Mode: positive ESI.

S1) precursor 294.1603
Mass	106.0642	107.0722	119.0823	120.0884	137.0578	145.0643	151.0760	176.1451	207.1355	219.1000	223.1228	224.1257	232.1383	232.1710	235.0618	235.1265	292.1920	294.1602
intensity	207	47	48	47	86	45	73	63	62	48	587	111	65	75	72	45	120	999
ann	C7H8N+ loss of C11H12N2O	-	-	-	C6H7N3O+•	C10H9O+ loss of C8H11N3	-	-	-	-	C15H15N2+ loss of C3H5NO	-	-	-	-	-	-	C18H20N3O+ precursor
Annotation: Ion C18H20N3O+, likely [M+H]+ of C18H19N3O; structure open. tR 2.8 min.

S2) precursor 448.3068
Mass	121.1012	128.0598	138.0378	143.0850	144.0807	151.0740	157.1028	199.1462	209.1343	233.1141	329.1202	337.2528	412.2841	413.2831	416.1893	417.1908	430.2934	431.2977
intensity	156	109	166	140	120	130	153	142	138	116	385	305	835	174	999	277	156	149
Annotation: Composition C26H42NO5+; not identified further. Much of the strong signal is not assigned to this ion. tR 3.0 min.

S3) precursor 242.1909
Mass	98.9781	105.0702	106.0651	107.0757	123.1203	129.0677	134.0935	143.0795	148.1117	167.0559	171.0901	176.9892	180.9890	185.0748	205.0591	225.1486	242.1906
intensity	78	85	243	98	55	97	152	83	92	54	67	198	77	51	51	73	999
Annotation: Tentative composition C17H24N+. tR 2.9 min.

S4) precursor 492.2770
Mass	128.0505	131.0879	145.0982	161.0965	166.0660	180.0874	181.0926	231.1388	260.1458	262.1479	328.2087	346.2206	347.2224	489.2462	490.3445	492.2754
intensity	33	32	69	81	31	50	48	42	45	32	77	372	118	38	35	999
ann	C9H6N+	C7H15S+	-	C11H13O+	-	C6H14NO5+	C10H15NS+•	C15H19O2+	C16H22NS+	C12H24NO3S+	C21H30NS+ loss of C6H12O5	C21H32NOS+ loss of C6H10O4	-	-	-	C27H42NO5S+ precursor
Annotation: Tentative composition C27H42NO5S+. A better scan would help confirm this. tR 3.2 min.

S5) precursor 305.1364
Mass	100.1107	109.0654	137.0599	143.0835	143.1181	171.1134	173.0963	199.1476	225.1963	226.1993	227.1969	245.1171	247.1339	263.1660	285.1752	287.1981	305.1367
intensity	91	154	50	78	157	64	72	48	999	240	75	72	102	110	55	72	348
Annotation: Tentative composition C15H22NaO5+. A better scan would help confirm this. Much of the strong signal is not assigned to this ion. tR 3.4 min.

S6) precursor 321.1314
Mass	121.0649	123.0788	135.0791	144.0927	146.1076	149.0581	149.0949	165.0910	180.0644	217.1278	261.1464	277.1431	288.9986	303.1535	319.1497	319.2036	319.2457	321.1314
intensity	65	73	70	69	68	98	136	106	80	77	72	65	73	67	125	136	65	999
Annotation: Tentative composition C15H22NaO6+. tR 2.9 min.

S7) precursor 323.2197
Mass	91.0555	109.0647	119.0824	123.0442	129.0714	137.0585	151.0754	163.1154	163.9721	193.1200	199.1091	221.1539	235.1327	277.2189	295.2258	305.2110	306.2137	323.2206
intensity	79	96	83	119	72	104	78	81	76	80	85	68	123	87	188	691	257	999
ann	-	C7H9O+	-	C7H7O2+	-	-	C9H11O2+ loss of C10H20O2	-	-	-	-	C14H21O2+ loss of C5H10O2	C14H19O3+ loss of C5H12O	-	C18H31O3+ loss of CO	C19H29O3+ loss of H2O	-	C19H31O4+ precursor
Annotation: Ion C19H31O4+, likely [M+H]+ of C19H30O4; structure open. A better scan would help confirm this. tR 3.8 min.

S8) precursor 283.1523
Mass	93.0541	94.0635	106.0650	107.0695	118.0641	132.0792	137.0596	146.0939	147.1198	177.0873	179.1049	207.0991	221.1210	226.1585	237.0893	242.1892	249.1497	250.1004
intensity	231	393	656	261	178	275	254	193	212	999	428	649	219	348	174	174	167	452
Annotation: Composition C13H24NaO5+; not identified further. This ion alone may not settle the call. tR 3.0 min.

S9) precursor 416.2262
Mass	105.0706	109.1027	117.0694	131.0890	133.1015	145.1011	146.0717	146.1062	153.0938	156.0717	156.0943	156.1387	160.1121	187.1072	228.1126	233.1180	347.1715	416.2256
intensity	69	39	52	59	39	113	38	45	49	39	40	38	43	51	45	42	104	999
ann	C8H9+	-	C9H9+	C7H15S+	C10H13+	C11H13+	C10H10O+•	-	-	-	C12H12+•	C9H18NO+	C11H14N+	-	-	C14H17O3+ loss of C10H17NS	C23H25NS+•	C24H34NO3S+ precursor
Annotation: Tentative composition C24H34NO3S+. A better scan would help confirm this. tR 3.6 min.

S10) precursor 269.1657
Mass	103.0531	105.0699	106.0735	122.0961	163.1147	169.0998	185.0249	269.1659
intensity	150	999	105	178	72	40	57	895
ann	C8H7+ loss of C9H14N2O	C8H9+ loss of C9H12N2O	-	C8H12N+ loss of C9H9NO	-	-	-	C17H21N2O+ precursor
Annotation: [M+H]+ of C17H20N2O; best candidate, uncertain: 1,3-Diphenethylurea, O=C(NCCc1ccccc1)NCCc1ccccc1. Likely class: Benzene and substituted derivatives. tR 3.4 min.
Chance of each structure for C17H20N2O [M+H]+: 1,3-Diphenethylurea, O=C(NCCc1ccccc1)NCCc1ccccc1 (59%) | other (41%)

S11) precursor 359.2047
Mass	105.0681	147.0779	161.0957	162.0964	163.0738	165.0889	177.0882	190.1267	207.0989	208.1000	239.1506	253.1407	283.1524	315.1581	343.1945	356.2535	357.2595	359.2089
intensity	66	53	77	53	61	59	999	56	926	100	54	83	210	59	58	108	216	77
ann	-	-	-	-	-	C6H9N6+ loss of C8H18O5	C7H9N6+ loss of C7H18O5	-	C10H13N3O2+•	-	C11H19N4O2+ loss of C3H8N2O3	C10H17N6O2+ loss of C4H10O3	-	-	-	-	-	-
Annotation: Composition C14H27N6O5+; not identified further. Likely class: Organonitrogen compounds. tR 3.1 min.
Chance of each structure for C14H28N6O6 [M+H-H2O]+: COCN(CO)c1nc(N(COC)COC)nc(N(COC)COC)n1 (30%) | other (70%)

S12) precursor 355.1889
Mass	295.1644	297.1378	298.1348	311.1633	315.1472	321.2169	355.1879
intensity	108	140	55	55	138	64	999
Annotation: Tentative composition C20H28NaO4+. A better scan would help confirm this. tR 3.7 min.

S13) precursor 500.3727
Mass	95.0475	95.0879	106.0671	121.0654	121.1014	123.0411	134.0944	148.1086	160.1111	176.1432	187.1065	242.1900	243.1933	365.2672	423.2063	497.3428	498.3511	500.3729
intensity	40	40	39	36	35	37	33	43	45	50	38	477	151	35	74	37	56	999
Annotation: Small ions: 121.1014 C9H13+, 121.0654 C8H9O+. tR 3.4 min.

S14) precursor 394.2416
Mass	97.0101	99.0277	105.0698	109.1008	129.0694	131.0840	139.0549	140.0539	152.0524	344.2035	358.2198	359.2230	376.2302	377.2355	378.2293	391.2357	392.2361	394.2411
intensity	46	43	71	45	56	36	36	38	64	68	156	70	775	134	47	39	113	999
ann	C5H5S+	-	C8H9+	C8H13+	C10H9+	-	C11H7+	-	C8H10NS+	C21H30NOS+ loss of CH6O2	C22H32NOS+ loss of 2 H2O	-	C22H34NO2S+ loss of H2O	-	-	-	-	C22H36NO3S+ precursor
Annotation: Tentative composition C22H36NO3S+. A better scan would help confirm this. tR 2.9 min.

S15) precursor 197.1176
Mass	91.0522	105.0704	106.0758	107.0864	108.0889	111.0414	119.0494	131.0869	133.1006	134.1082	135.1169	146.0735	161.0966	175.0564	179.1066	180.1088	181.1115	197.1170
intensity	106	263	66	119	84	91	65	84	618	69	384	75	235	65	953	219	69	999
ann	-	C8H9+ loss of C3H8O3	-	C8H11+ loss of C3H6O3	-	-	C8H7O+ loss of C3H10O2	-	C10H13+ loss of CH2O2 + H2O	-	C10H15+ loss of CH2O3	-	C11H13O+ loss of 2 H2O	-	C11H15O2+ loss of H2O	-	-	C11H17O3+ precursor
Annotation: Likely Loliolide, CC1(C)CC(O)CC2(C)OC(=O)C=C12 (C11H16O3, [M+H]+). tR 2.8 min.
Chance of each structure for C11H16O3 [M+H]+: Loliolide, CC1(C)CC(O)CC2(C)OC(=O)C=C12 (80%) | other (20%)

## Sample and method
Source: Cyanobacteria
MS platform: maXis
Data set: Cyanobacteria Plate 32 33 34
MassIVE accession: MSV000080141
